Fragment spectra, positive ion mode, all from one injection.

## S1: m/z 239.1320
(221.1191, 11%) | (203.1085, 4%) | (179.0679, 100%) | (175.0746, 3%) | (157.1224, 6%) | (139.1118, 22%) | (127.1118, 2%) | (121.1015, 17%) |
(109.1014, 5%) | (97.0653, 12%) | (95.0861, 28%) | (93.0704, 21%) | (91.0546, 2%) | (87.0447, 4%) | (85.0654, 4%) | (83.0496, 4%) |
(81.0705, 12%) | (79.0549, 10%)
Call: Low-mass fragments fit 121.1015 C9H13+, 109.1014 C8H13+, 95.0861 C7H11+, 93.0704 C7H9+, 81.0705 C6H9+, 79.0549 C6H7+. No formula scored well. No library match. Retention time: 1.1 min.

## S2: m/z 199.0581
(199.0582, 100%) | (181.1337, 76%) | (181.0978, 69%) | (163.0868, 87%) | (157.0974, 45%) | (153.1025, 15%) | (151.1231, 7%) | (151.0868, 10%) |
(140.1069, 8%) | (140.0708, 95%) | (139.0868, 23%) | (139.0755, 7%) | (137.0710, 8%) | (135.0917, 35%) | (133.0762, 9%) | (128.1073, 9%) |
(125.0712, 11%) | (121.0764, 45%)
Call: Best ion formula, uncertain: C7H12NaO5+. This spectrum alone may not be enough to confirm it. Much of the strong signal is not assigned to this ion. Retention time: 0.9 min.

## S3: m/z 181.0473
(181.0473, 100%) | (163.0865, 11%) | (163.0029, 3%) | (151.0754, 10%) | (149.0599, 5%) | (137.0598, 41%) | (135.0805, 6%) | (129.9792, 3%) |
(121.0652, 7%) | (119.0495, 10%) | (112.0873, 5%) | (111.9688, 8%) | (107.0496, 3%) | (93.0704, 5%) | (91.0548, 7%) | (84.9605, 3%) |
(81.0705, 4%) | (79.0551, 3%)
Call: The ion is C7H10NaO4+. This ion alone may not settle the call. Retention time: 1.2 min.

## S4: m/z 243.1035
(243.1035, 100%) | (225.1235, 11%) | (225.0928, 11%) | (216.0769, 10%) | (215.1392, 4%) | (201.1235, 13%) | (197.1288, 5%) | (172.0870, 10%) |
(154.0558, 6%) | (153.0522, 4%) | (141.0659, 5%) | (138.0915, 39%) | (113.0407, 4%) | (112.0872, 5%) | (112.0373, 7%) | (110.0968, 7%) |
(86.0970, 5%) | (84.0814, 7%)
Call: Neutral losses: H2O to 225.0928. Low-mass fragments fit 112.0872 C5H10N3+. No formula scored well. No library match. Retention time: 1.3 min.

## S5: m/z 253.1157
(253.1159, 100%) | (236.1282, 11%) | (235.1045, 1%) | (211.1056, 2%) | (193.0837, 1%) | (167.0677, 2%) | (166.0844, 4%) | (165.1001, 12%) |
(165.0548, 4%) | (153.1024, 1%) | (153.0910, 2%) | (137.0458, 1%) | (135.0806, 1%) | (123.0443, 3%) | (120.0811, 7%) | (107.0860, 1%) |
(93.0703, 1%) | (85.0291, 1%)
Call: [M+Na]+ of C10H18N2O4; best candidate, uncertain: N,N'-Diacetyl-lysine, CC(=O)NCCCCC(NC(C)=O)C(=O)O. Estimated probability 0.66. Retention time: 1.1 min.
Annotated peaks: 85.0291 = C4H5O2+ loss of C6H13N2NaO2; 93.0703 = C7H9+ loss of C3H9N2NaO4; 107.0860 = C8H11+ loss of C2H7N2NaO4; 120.0811 = C8H10N+ loss of C2H8NNaO4; 123.0443 = C7H7O2+ loss of C3H11N2NaO2; 135.0806 = C9H11O+ loss of CH7N2NaO3; 153.0910 = C9H13O2+ loss of CH5N2NaO2; 153.1024 = C8H13N2O+ loss of C2H5NaO3; 165.0548 = C9H9O3+ loss of CH9N2NaO; 165.1001 = C7H14N2NaO+ loss of C3H4O3; 166.0844 = C7H13NNaO2+ loss of C3H5NO2; 167.0677 = C7H12NaO3+ loss of C3H6N2O; 193.0837 = C9H14NaO3+ loss of CH4N2O; 211.1056 = C8H16N2NaO3+ loss of C2H2O; 253.1159 = C10H18N2NaO4+ (precursor)
Ranked candidates for C10H18N2O4 [M+Na]+: N,N'-Diacetyl-lysine, CC(=O)NCCCCC(NC(C)=O)C(=O)O 66%; something else 34%

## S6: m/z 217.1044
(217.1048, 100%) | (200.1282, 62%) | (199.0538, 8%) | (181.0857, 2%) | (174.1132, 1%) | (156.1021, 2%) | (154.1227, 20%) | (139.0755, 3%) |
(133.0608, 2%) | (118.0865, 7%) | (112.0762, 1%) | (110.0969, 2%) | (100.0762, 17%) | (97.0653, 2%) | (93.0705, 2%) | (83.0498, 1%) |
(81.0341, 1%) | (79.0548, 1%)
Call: No formula scored well. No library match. Retention time: 1.1 min.

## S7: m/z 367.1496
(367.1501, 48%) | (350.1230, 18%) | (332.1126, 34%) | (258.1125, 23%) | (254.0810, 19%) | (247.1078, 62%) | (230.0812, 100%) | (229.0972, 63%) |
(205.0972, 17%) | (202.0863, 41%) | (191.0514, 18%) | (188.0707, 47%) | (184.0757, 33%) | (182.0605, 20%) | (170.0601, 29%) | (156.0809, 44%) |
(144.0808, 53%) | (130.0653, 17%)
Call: Neutral losses: NH3 to 350.1230, H2O + NH3 to 332.1126, C6H10O5 to 205.0972. Candidate ion formulas, none certain: C17H23N2O7+ (score 0.85, explains 93%). The first would be C17H22N2O7 as [M+H]+. Under C17H23N2O7+: fragments: 350.1230 C17H20NO7+, 332.1126 C17H18NO6+, 258.1125 C15H16NO3+, 254.0810 C15H12NO3+, 247.1078 C13H15N2O3+, 230.0812 C13H12NO3+, 229.0972 C13H13N2O2+, 205.0972 C11H13N2O2+, 202.0863 C12H12NO2+, 188.0707 C11H10NO2+, 184.0757 C12H10NO+, 182.0605 C12H8NO+, 170.0601 C11H8NO+, 156.0809 C11H10N+, 144.0808 C10H10N+, 130.0653 C9H8N+. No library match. Retention time: 0.9 min.

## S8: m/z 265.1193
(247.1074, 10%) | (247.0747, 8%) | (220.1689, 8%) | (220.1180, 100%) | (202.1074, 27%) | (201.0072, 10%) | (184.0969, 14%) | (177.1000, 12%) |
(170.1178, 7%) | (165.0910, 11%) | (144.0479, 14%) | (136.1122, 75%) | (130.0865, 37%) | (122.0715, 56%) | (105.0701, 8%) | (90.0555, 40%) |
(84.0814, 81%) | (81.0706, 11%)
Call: Low-mass fragments fit 170.1178 C9H16NO2+, 136.1122 C9H14N+, 130.0865 C6H12NO2+, 122.0715 C6H8N3+, 105.0701 C8H9+, 90.0555 C3H8NO2+, 84.0814 C5H10N+, 81.0706 C6H9+. Often a marker: 84.0814 (lysine or pipecolate immonium); isomers are possible. No formula scored well. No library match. Retention time: 1.3 min.

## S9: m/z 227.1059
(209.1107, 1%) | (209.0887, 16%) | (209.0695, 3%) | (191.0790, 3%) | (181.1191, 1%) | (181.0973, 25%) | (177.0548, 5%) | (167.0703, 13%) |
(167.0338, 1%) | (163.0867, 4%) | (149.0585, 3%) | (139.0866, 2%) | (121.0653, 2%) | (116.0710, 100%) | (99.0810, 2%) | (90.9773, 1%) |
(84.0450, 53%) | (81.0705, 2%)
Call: Candidate ion formulas, none certain: C7H19N2O4S+ (score 0.42, explains 44%). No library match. Retention time: 1.2 min.

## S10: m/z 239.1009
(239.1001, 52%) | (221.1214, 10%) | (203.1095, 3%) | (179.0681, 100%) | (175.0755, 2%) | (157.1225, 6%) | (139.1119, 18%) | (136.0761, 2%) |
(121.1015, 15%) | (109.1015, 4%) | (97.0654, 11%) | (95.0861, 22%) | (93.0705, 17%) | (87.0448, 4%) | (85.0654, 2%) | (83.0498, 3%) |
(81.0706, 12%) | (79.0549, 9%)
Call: Low-mass fragments fit 139.1119 C9H15O+, 97.0654 C6H9O+, 81.0706 C6H9+, 79.0549 C6H7+. No formula scored well. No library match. Retention time: 1.2 min.

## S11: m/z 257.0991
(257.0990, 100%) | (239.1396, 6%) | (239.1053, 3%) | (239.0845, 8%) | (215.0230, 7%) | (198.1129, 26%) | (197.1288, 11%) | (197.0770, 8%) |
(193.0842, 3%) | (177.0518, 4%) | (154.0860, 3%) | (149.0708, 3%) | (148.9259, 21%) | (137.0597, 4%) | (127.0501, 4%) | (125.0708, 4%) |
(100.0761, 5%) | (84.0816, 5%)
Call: Neutral losses: CH2O2 + H2O to 193.0842. Low-mass fragments fit 127.0501 C5H7N2O2+. No formula scored well. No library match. Retention time: 1.1 min.

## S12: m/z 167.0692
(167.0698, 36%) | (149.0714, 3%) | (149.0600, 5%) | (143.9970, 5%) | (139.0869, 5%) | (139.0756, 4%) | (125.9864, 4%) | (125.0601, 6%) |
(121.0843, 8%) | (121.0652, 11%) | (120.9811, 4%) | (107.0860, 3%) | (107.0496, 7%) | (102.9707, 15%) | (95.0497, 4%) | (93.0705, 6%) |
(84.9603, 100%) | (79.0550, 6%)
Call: Low-mass fragments fit 125.0601 C7H9O2+, 121.0652 C8H9O+, 107.0496 C7H7O+, 93.0705 C7H9+, 79.0550 C6H7+. No formula scored well. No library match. Retention time: 1.2 min.

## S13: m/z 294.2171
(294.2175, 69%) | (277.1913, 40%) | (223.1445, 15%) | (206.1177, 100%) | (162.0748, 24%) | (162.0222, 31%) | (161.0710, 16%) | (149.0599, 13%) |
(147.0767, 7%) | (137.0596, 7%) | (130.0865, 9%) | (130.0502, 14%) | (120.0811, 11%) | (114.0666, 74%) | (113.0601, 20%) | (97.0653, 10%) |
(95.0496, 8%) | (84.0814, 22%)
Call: C16H28N3O2+; most likely C16H27N3O2 as [M+H]+. No structure assigned. Estimated probability 0.77. Retention time: 1.0 min.
Annotated peaks: 84.0814 = C5H10N+; 95.0496 = C6H7O+ loss of C10H21N3O; 97.0653 = C6H9O+ loss of C10H19N3O; 113.0601 = C6H9O2+ loss of C10H19N3; 114.0666 = C4H8N3O+ loss of C12H20O; 120.0811 = C8H10N+ loss of C8H18N2O2; 130.0865 = C6H12NO2+ loss of C10H16N2; 137.0596 = C8H9O2+ loss of C8H19N3; 149.0599 = C9H9O2+ loss of C7H19N3; 161.0710 = C9H9N2O+ loss of C7H19NO; 206.1177 = C12H16NO2+ loss of C4H12N2; 223.1445 = C12H19N2O2+ loss of C4H9N; 277.1913 = C16H25N2O2+ loss of NH3; 294.2175 = C16H28N3O2+ (precursor)

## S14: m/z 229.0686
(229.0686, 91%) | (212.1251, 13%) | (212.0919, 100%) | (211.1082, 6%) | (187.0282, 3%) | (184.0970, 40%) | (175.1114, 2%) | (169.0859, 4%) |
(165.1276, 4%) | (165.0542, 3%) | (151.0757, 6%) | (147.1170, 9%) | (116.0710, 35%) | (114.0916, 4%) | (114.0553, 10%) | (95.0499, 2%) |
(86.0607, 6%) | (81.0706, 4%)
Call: Best ion formula, uncertain: C8H14NaO6+. This spectrum alone may not be enough to confirm it. Much of the strong signal is not assigned to this ion. Retention time: 1.1 min.

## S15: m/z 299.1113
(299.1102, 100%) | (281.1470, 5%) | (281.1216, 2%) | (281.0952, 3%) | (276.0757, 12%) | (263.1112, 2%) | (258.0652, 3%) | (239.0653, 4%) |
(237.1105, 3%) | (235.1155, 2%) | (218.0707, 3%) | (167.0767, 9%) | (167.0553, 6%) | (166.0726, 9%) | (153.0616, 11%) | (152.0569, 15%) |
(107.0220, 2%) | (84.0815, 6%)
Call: Low-mass fragments fit 166.0726 C6H8N5O+, 84.0815 C5H10N+. Often a marker: 84.0815 (lysine or pipecolate immonium); isomers are possible. No formula scored well. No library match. Retention time: 1.1 min.

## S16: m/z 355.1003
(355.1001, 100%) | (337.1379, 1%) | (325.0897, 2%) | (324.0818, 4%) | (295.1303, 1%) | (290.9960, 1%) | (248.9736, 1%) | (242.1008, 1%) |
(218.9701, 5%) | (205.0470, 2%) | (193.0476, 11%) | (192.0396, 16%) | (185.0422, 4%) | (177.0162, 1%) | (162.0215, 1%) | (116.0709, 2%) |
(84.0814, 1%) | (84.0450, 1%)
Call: [M+Na]+ of C14H20O9; a weak lead is Leonuriside A, COc1cc(O)cc(OC)c1OC1OC(CO)C(O)C(O)C1O or something close to it. Class: Organooxygen compounds. Estimated probability 0.52. Retention time: 1.3 min.
Annotated peaks: 177.0162 = C7H6NaO4+ loss of C7H14O5; 185.0422 = C6H10NaO5+ loss of C8H10O4; 192.0396 = C8H9NaO4+•; 193.0476 = C8H10NaO4+ loss of C6H10O5; 205.0470 = C9H10NaO4+ loss of C5H10O5; 324.0818 = C13H17NaO8+•; 325.0897 = C13H18NaO8+ loss of CH2O; 355.1001 = C14H20NaO9+ (precursor)
Ranked candidates for C14H20O9 [M+Na]+: Leonuriside A, COc1cc(O)cc(OC)c1OC1OC(CO)C(O)C(O)C1O 32%; Koaburaside, COc1cc(OC2OC(CO)C(O)C(O)C2O)cc(OC)c1O 16%; something else 52%

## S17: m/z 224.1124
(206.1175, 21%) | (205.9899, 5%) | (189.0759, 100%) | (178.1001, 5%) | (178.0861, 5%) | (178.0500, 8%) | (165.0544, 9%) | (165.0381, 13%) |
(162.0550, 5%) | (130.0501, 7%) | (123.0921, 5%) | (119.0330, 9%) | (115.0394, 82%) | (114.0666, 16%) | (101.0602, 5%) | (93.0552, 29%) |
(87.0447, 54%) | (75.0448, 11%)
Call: Neutral losses: H2O + NH3 to 189.0759, C3H9N to 165.0381. Low-mass fragments fit 114.0666 C4H8N3O+, 101.0602 C5H9O2+, 93.0552 C3H9O3+, 87.0447 C4H7O2+, 75.0448 C3H7O2+. No formula scored well. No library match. Retention time: 1.1 min.

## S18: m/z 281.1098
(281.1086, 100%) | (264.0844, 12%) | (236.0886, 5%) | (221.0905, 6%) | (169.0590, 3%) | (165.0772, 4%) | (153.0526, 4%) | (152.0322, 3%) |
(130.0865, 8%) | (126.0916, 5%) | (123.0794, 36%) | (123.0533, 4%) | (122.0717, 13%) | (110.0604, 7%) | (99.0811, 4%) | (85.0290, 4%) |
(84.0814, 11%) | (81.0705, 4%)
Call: Neutral losses: NH3 to 264.0844, CH3NO to 236.0886. Low-mass fragments fit 130.0865 C6H12NO2+, 126.0916 C7H12NO+, 110.0604 C6H8NO+, 99.0811 C6H11O+, 85.0290 C4H5O2+, 84.0814 C5H10N+, 81.0705 C6H9+. Often a marker: 84.0814 (lysine or pipecolate immonium); isomers are possible. No formula scored well. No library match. Retention time: 1.0 min.

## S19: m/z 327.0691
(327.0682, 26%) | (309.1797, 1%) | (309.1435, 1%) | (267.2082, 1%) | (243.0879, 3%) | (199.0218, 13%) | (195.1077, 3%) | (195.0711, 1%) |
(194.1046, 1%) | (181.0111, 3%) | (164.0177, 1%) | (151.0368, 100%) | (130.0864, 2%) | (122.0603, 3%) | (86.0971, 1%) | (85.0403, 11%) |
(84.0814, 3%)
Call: Neutral losses: C6H8O6 to 151.0368. Low-mass fragments fit 85.0403 C3H5N2O+. No formula scored well. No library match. Retention time: 1.3 min.

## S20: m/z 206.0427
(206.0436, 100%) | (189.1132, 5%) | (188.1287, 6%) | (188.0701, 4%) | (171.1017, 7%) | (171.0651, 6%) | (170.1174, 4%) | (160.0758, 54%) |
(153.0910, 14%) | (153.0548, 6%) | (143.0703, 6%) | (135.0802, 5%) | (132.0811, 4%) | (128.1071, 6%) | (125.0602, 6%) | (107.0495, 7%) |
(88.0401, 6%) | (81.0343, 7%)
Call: The ion is C8H9NNaO4+. This ion alone may not settle the call. Retention time: 1.2 min.

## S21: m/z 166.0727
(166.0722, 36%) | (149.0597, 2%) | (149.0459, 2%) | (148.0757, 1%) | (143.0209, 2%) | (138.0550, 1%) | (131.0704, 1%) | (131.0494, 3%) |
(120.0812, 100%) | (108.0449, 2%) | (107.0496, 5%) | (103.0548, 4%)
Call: Best ion formula, uncertain: C6H8N5O+. Much of the strong signal is not assigned to this ion. Retention time: 1.0 min.

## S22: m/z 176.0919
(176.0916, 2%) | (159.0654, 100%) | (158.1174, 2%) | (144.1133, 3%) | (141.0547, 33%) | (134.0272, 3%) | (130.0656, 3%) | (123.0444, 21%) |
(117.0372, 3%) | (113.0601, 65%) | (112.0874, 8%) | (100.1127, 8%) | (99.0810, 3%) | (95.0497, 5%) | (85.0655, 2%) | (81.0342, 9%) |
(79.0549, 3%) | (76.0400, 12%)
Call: C7H14NO4+; most likely C7H10O4 as [M+NH4]+. No structure assigned. Estimated probability 0.90. Retention time: 1.0 min.
Annotated peaks: 81.0342 = C5H5O+ loss of C2H9NO3; 95.0497 = C6H7O+ loss of CH7NO3; 113.0601 = C6H9O2+ loss of CH5NO2; 123.0444 = C7H7O2+ loss of 2 H2O + NH3; 141.0547 = C7H9O3+ loss of H2O + NH3; 159.0654 = C7H11O4+ loss of NH3; 176.0916 = C7H14NO4+ (precursor)

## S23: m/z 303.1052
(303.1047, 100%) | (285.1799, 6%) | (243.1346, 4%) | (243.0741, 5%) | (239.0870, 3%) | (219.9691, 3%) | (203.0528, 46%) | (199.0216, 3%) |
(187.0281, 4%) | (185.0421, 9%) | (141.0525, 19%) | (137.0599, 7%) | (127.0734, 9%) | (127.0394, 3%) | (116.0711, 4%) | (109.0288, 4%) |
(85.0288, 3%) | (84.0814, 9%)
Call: Neutral losses: C6H10O5 to 141.0525, C6H8O6 to 127.0734. Low-mass fragments fit 127.0394 C6H7O3+, 116.0711 C5H10NO2+, 109.0288 C6H5O2+, 85.0288 C4H5O2+, 84.0814 C5H10N+. Often a marker: 84.0814 (lysine or pipecolate immonium); isomers are possible. No formula scored well. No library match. Retention time: 1.3 min.

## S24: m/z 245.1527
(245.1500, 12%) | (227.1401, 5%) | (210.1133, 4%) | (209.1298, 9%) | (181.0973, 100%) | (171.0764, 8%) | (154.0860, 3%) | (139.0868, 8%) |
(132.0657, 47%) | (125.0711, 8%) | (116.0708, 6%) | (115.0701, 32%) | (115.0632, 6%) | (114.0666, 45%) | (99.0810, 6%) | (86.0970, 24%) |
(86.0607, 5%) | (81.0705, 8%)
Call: Low-mass fragments fit 99.0810 C6H11O+, 86.0970 C5H12N+, 81.0705 C6H9+. Often a marker: 86.0970 (leucine or isoleucine immonium); isomers are possible. No formula scored well. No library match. Retention time: 1.1 min.

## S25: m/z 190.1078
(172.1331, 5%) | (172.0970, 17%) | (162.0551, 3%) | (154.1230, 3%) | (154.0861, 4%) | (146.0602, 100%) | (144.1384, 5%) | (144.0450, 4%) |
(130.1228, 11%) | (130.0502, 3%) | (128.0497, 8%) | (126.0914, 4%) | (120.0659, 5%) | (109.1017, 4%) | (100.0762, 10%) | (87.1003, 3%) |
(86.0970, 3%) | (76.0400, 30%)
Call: The ion is C8H16NO4+. Much of the strong signal is not assigned to this ion. Retention time: 1.3 min.

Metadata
Organism or sample type: Mus musculus
MS platform: Q Exactive
Study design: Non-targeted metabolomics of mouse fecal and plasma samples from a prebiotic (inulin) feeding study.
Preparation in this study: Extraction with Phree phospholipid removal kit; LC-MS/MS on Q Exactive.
Sample: treatment: inulin prebiotic; extract: Phree phospholipid removal kit
Study: Plasma and Fecal Samples
